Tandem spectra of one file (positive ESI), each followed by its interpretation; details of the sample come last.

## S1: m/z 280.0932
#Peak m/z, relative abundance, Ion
86.098, 6.5, 
96.923, 1.7, 
98.921, 4.1, 
104.108, 33.3, C5H14NO+ choline
105.112, 2.2, 
221.020, 82.8, C5H11NaO6P+ (loss of C3H9N)
222.024, 5.1, 
280.093, 100.0, precursor
Assignment: [M+Na]+ of C8H20NO6P, probably Glycero-3-phosphocholine, C[N+](C)(C)CCOP(=O)([O-])OCC(O)CO. Class: Glycerophospholipids. Estimated probability 0.85. RT = 16 s.
Ranked candidates for C8H20NO6P [M+Na]+: 0.85 Glycero-3-phosphocholine, C[N+](C)(C)CCOP(=O)([O-])OCC(O)CO; 0.07 beta-glycerylphosphocholine, C[N+](C)(C)CCOP(=O)([O-])OC(CO)CO; 0.08 not listed

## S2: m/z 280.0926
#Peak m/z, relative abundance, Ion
85.030, 3.7, C4H5O2+
86.099, 5.3, 
98.919, 6.6, 
104.108, 33.4, C5H14NO+
216.125, 5.8, 
219.029, 3.6, 
221.020, 65.9, C5H11NaO6P+ (loss of C3H9N)
222.023, 4.0, 
262.133, 6.2, 
280.092, 100.0, precursor
Assignment: Likely Glycero-3-phosphocholine, C[N+](C)(C)CCOP(=O)([O-])OCC(O)CO or a close isomer (C8H20NO6P, [M+Na]+). Class: Glycerophospholipids. Estimated probability 0.76. RT = 19 s.
Ranked candidates for C8H20NO6P [M+Na]+: 0.36 Glycero-3-phosphocholine, C[N+](C)(C)CCOP(=O)([O-])OCC(O)CO; 0.07 beta-glycerylphosphocholine, C[N+](C)(C)CCOP(=O)([O-])OC(CO)CO; 0.57 not listed

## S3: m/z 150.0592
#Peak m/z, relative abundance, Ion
84.046, 5.1, C4H6NO+ (loss of CH6OS)
84.961, 9.8, 
87.028, 9.7, C4H7S+ (loss of CH5NO2)
102.055, 15.3, C4H8NO2+ (loss of CH4S)
104.054, 92.1, C4H10NS+ (loss of CH2O2)
108.987, 4.5, 
130.967, 3.7, 
133.034, 73.4, C5H9O2S+ (loss of NH3)
135.028, 4.2, 
150.060, 100.0, precursor
Assignment: [M+H]+ of C5H11NO2S, probably Methionine, CSCCC(N)C(=O)O. Class: Carboxylic acids and derivatives. Estimated probability 0.89. RT = 26 s.
Ranked candidates for C5H11NO2S [M+H]+: 0.89 Methionine, CSCCC(N)C(=O)O; 0.11 not listed

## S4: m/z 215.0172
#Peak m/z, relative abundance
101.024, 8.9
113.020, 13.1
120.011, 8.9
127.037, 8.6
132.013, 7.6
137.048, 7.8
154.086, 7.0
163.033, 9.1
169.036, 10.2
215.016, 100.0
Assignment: Small ions: 101.024 C4H5O3+. RT = 27 s

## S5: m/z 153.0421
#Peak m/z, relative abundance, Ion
85.028, 1.8, 
92.051, 1.5, 
110.036, 21.3, C4H4N3O+ (loss of HNCO)
116.979, 2.0, 
133.034, 2.7, 
135.119, 2.7, 
136.014, 14.9, 
136.039, 4.4, 
138.064, 1.9, 
153.042, 100.0, precursor
Assignment: Likely formula C5H4N4O2 ([M+H]+, ion C5H5N4O2+). Estimated probability 0.84. RT = 29 s.
Ranked candidates for C5H4N4O2 [M+H]+: 0.33 Oxypurinol, O=c1nc2[nH][nH]cc-2c(=O)[nH]1; 0.67 not listed

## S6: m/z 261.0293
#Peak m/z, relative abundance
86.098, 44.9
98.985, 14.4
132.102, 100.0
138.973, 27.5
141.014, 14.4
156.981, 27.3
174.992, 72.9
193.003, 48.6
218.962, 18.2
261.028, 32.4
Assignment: No annotation. RT = 30 s

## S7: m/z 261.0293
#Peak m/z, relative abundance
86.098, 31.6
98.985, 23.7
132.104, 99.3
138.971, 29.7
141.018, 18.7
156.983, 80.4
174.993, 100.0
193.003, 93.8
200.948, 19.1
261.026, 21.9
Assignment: Not annotated. RT = 31 s

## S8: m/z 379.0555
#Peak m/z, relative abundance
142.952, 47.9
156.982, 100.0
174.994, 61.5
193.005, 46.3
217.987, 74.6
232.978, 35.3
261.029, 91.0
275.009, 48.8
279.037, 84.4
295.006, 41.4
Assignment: Ranked ion formulas (unconfirmed): C11H15N4O9S+ 0.17. RT = 32 s

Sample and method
Source: Mus musculus
MS platform: maXis 4G
Extract: methanol
Setting: germ-free
Dose: undiluted
Material: peripheral blood plasma
Project: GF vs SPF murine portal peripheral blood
